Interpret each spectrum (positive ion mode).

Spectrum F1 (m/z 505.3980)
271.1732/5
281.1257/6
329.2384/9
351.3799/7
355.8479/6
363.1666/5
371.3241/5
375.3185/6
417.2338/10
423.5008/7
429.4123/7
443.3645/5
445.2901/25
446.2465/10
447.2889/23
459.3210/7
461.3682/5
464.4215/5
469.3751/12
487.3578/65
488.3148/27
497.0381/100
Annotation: Tentative composition C30H53N2O4+. This scan alone may not settle the call. Much of the strong signal is not assigned to this ion. Eluted at 16.0 min.

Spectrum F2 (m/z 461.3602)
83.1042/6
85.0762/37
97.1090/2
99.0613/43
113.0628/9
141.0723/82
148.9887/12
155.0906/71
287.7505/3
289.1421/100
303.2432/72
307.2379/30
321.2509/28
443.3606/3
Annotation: Tentative composition C29H49O4+. This scan alone may not settle the call. Much of the strong signal is not assigned to this ion. Eluted at 16.4 min.

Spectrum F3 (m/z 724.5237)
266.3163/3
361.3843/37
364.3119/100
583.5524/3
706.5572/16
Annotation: Probably PE 36:3, C41H76NO8P, as [M+H-H2O]+. Eluted at 19.9 min.

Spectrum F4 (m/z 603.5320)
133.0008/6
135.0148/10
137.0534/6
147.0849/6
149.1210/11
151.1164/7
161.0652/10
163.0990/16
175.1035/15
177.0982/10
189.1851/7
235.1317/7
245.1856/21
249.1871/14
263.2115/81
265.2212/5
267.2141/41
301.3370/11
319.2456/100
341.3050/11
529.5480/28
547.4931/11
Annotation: Ion formula C39H71O4+; adduct and structure open. This scan alone may not settle the call. Eluted at 16.9 min.

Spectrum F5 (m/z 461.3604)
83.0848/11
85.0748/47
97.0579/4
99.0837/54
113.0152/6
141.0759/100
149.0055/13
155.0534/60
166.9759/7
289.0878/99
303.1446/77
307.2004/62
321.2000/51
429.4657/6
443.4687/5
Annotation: Tentative composition C29H49O4+. This scan alone may not settle the call. Much of the strong signal is not assigned to this ion. Eluted at 15.9 min.

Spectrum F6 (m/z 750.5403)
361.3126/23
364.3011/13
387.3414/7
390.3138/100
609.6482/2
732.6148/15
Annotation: Tentative composition C43H77NO7P+. This scan alone may not settle the call. Eluted at 20.1 min.
Assigned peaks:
  m/z 390.3138 C28H40N+

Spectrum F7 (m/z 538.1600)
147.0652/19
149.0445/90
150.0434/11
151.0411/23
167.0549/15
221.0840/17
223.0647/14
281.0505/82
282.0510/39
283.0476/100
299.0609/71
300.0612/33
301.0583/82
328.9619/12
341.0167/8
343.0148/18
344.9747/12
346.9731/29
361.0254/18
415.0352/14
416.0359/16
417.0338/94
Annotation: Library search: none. No confident formula. Fragments with one fitting formula: 149.0445 C5H9O5+, 147.0652 C6H11O4+. Eluted at 18.4 min.

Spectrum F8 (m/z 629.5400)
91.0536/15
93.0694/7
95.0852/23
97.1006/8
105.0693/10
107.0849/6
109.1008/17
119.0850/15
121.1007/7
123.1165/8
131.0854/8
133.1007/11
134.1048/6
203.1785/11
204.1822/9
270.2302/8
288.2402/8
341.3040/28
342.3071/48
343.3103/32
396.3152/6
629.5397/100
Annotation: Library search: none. No confident formula. Fragments with one fitting formula: 133.1007 C10H13+, 131.0854 C10H11+, 123.1165 C9H15+, 121.1007 C9H13+, 119.0850 C9H11+, 109.1008 C8H13+, 107.0849 C8H11+, 105.0693 C8H9+, 97.1006 C7H13+, 95.0852 C7H11+, 93.0694 C7H9+, 91.0536 C7H7+. Possible markers: 91.0536 (benzyl or tropylium). Eluted at 16.7 min.

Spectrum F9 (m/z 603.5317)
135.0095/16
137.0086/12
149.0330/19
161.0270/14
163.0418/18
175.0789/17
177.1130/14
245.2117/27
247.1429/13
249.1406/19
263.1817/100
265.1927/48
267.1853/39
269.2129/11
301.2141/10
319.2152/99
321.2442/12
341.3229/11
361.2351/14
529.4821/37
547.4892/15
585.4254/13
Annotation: Ion formula C39H71O4+; adduct and structure open. This scan alone may not settle the call. Eluted at 16.7 min.

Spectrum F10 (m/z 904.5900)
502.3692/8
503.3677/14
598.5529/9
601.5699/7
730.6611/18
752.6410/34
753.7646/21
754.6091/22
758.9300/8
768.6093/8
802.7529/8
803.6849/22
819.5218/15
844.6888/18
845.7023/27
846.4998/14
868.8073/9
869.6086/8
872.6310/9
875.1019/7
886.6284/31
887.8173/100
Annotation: Tentative composition C47H87NO13P+. This scan alone may not settle the call. Much of the strong signal is not assigned to this ion. Eluted at 16.5 min.

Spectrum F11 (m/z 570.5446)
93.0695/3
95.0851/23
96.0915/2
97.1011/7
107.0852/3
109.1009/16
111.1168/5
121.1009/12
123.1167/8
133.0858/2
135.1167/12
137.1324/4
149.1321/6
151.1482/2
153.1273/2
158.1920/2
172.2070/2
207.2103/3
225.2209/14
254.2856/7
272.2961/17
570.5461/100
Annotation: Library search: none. No confident formula. Fragments with one fitting formula: 153.1273 C10H17O+, 151.1482 C11H19+, 149.1321 C11H17+, 137.1324 C10H17+, 135.1167 C10H15+, 133.0858 C6H13O3+, 123.1167 C9H15+, 121.1009 C9H13+, 111.1168 C8H15+, 109.1009 C8H13+, 107.0852 C8H11+, 97.1011 C7H13+, 95.0851 C7H11+, 93.0695 C7H9+. Eluted at 15.8 min.

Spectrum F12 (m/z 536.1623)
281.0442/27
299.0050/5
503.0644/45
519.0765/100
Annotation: Likely siloxane background ion. This scan alone may not settle the call. Eluted at 18.4 min.

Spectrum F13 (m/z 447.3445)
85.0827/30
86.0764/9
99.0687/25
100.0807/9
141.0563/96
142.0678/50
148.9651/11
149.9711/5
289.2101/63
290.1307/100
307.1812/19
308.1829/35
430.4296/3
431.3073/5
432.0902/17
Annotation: Tentative composition C28H47O4+. This scan alone may not settle the call. Much of the strong signal is not assigned to this ion. Eluted at 16.3 min.

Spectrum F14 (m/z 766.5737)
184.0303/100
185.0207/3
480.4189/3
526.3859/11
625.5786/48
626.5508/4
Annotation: Tentative composition C44H81NO7P+. Class: Glycerophospholipids. This scan alone may not settle the call. Eluted at 19.3 min.
Assigned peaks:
  m/z 526.3859 C26H57NO7P+
  m/z 625.5786 C42H75NO2+•

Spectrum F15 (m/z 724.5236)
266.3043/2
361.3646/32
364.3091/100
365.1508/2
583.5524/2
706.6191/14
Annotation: Tentative composition C41H75NO7P+. This scan alone may not settle the call. Eluted at 20.0 min.

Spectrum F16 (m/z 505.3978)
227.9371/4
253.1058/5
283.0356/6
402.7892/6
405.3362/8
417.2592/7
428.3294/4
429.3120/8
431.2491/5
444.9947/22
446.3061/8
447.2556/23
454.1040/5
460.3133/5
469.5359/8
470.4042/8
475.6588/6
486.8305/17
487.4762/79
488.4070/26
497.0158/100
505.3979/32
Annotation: Tentative composition C30H53N2O4+. This scan alone may not settle the call. Much of the strong signal is not assigned to this ion. Eluted at 17.6 min.

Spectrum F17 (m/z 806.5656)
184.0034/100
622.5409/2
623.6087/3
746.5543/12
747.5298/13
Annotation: Likely formula C46H80NO8P ([M+H]+, ion C46H81NO8P+). This scan alone may not settle the call. Eluted at 17.5 min.
Assigned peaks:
  m/z 747.5298 C44H76O7P+

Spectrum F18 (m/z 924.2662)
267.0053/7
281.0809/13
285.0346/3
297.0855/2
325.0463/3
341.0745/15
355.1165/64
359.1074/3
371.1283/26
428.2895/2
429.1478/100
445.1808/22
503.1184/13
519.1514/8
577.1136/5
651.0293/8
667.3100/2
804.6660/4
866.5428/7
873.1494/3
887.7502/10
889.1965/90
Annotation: Likely siloxane background ion. This scan alone may not settle the call. Eluted at 17.2 min.

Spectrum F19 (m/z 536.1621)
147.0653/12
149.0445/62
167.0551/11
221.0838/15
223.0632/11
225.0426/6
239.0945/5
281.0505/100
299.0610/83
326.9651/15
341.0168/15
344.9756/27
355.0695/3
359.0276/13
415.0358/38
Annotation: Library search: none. No confident formula. Fragments with one fitting formula: 149.0445 C5H9O5+, 147.0653 C6H11O4+. Eluted at 18.5 min.

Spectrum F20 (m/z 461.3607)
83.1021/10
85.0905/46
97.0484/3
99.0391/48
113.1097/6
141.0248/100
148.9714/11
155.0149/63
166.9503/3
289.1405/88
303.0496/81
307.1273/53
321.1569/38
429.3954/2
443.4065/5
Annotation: Tentative composition C29H49O4+. This scan alone may not settle the call. Much of the strong signal is not assigned to this ion. Eluted at 16.1 min.

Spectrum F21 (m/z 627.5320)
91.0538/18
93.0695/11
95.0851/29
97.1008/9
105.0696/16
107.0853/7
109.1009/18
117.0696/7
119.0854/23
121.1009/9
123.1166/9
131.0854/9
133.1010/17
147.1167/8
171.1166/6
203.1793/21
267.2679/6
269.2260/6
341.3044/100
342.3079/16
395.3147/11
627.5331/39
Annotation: Tentative composition C41H71O4+. Eluted at 16.3 min.
Assigned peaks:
  m/z 91.0538 C7H7+
  m/z 93.0695 C7H9+
  m/z 95.0851 C7H11+
  m/z 97.1008 C7H13+
  m/z 105.0696 C8H9+
  m/z 107.0853 C8H11+
  m/z 109.1009 C8H13+
  m/z 117.0696 C9H9+
  m/z 119.0854 C9H11+
  m/z 121.1009 C9H13+
  m/z 123.1166 C9H15+
  m/z 131.0854 C10H11+
  m/z 133.1010 C10H13+
  m/z 147.1167 C11H15+
  m/z 171.1166 C13H15+
  m/z 203.1793 C15H23+
  m/z 267.2679 C18H35O+
  m/z 269.2260 C20H29+
  m/z 341.3044 C21H41O3+
  m/z 395.3147 C24H43O4+
  m/z 627.5331 precursor

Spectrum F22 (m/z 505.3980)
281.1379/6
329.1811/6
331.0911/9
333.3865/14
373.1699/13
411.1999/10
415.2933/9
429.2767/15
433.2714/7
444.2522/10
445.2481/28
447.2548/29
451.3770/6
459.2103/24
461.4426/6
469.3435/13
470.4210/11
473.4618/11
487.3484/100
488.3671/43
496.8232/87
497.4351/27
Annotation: Tentative composition C30H53N2O4+. This scan alone may not settle the call. Much of the strong signal is not assigned to this ion. Eluted at 15.8 min.

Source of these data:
Organism or sample type: Homo sapiens
Mass spectrometer: LTQ Velos ETD
Sample: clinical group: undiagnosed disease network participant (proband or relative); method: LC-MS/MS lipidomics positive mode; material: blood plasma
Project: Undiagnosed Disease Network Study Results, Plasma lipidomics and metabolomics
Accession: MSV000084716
